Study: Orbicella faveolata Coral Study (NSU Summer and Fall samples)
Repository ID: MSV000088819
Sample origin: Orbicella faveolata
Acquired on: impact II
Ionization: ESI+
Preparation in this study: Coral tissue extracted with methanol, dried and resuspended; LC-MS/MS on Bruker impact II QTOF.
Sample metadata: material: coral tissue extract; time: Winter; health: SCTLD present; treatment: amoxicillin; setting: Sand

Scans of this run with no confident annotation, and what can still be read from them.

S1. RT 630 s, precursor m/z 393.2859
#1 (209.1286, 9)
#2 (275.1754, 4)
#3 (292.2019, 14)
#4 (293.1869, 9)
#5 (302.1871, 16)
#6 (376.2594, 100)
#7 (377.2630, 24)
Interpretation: [M+NH4]+ of C21H33N3O3; best candidate, uncertain: CC(C)(C)C(=O)Nc1cc(NC(=O)C(C)(C)C)cc(NC(=O)C(C)(C)C)c1. Class: Benzene and substituted derivatives. (p = 0.67).
Chance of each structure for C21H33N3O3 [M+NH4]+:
  CC(C)(C)C(=O)Nc1cc(NC(=O)C(C)(C)C)cc(NC(=O)C(C)(C)C)c1 0.67
  N-[3,5-bis(2-methylbutanoylamino)phenyl]-2-methylbutanamide, CCC(C)C(=O)Nc1cc(NC(=O)C(C)CC)cc(NC(=O)C(C)CC)c1 0.05
  none of these 0.28
Peaks:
  376.2594 = C21H34N3O3+ (NH3 lost)
  293.1869 = C16H25N2O3+
  292.2019 = C16H26N3O2+
  209.1286 = C11H17N2O2+

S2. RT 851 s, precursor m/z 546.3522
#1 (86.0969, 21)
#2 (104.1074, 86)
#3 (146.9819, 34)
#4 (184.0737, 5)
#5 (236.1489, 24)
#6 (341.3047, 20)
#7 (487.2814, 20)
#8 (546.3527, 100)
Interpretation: Likely formula C26H54NO7P ([M+Na]+, ion C26H54NNaO7P+). Class: Glycerophospholipids. (p = 0.95).
Peaks:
  546.3527 = C26H54NNaO7P+ precursor
  487.2814 = C23H45NaO7P+ (C3H9N lost)
  341.3047 = C21H41O3+
  146.9819 = C2H5NaO4P+
  104.1074 = C5H14NO+
  86.0969 = C5H12N+

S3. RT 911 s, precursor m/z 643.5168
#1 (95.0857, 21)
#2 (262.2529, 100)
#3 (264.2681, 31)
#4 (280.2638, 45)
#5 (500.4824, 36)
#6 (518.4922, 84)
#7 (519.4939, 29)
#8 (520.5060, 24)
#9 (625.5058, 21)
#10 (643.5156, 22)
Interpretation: Tentatively CCCCCCCCCC=CCCC=CC(O)C(COP(=O)(O)CCN)NC(=O)CCCCCCCCCCCCCCC or a related isomer (C36H71N2O5P, [M+H]+). (p = 0.64).
Chance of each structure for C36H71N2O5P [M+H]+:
  CCCCCCCCCC=CCCC=CC(O)C(COP(=O)(O)CCN)NC(=O)CCCCCCCCCCCCCCC 0.64
  none of these 0.36
Peaks:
  643.5156 = C36H72N2O5P+ precursor
  625.5058 = C36H70N2O4P+ (H2O lost)
  500.4824 = C34H62NO+
  280.2638 = C18H34NO+
  264.2681 = C18H34N+
  262.2529 = C18H32N+
  95.0857 = C7H11+

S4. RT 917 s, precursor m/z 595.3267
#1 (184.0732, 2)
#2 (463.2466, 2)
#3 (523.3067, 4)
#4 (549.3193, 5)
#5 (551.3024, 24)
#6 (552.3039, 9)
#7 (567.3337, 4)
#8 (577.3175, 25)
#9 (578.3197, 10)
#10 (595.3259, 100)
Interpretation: Likely formula C36H42N4O4 ([M+H]+, ion C36H43N4O4+). (p = 0.85).
Chance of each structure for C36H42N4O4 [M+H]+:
  CCCC1=C(C)c2cc3[nH]c(c(C)c4nc(c5c6[nH]c(cc1n2)c(CC)c6C(O)=C5)C(CCC(=O)O)C4C)c(C)c3C(C)O 0.07
  CCC1=C(C)c2cc3[nH]c(c(C)c4nc(c5c6[nH]c(cc1n2)c(CC)c6C(=O)C5)C(CCC(=O)OC)C4C)c(C)c3C(C)O 0.03
  none of these 0.90
Peaks:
  595.3259 = C36H43N4O4+ precursor
  577.3175 = C36H41N4O3+ (H2O lost)
  567.3337 = C35H43N4O3+ (CO lost)
  551.3024 = C34H39N4O3+ (C2H4O lost)
  523.3067 = C33H39N4O2+ (C3H4O2 lost)

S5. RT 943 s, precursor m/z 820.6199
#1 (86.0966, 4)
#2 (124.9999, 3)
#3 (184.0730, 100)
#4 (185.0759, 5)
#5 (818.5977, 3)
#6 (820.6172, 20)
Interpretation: Likely formula C48H86NO7P ([M+H]+, ion C48H87NO7P+). Class: Glycerophospholipids. A better scan would help confirm this. (p = 0.72).
Peaks:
  820.6172 = C48H87NO7P+ precursor
  86.0966 = C5H12N+

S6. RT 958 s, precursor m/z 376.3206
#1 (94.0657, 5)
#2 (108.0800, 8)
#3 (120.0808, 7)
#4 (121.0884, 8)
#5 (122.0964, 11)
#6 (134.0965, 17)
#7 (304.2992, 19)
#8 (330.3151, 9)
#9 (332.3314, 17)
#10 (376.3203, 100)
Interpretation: Ion formula C24H42NO2+; adduct and structure open. (p = 0.99).
Peaks:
  376.3203 = C24H42NO2+ precursor
  332.3314 = C23H42N+ (CO2 lost)
  330.3151 = C23H40N+ (CH2O2 lost)
  134.0965 = C9H12N+
  122.0964 = C8H12N+
  121.0884 = C8H11N+•
  120.0808 = C8H10N+
  94.0657 = C6H8N+

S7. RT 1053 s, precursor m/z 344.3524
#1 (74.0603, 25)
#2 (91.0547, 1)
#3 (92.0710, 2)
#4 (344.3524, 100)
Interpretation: Ion formula C21H46NO2+; adduct and structure open. A better scan would help confirm this. (p = 0.93).
Peaks:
  344.3524 = C21H46NO2+ precursor
  92.0710 = C3H10NO2+
  74.0603 = C3H8NO+

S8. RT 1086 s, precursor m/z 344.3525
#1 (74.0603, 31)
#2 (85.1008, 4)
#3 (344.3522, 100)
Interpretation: Likely formula C21H45NO2 ([M+H]+, ion C21H46NO2+). (p = 0.99).
Chance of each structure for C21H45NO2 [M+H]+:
  1-amino-3-octadecoxypropan-2-ol, CCCCCCCCCCCCCCCCCCOCC(O)CN 0.11
  2-amino-3-octadecoxypropan-1-ol, CCCCCCCCCCCCCCCCCCOCC(N)CO 0.04
  none of these 0.85
Peaks:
  344.3522 = C21H46NO2+ precursor
  85.1008 = C6H13+
  74.0603 = C3H8NO+
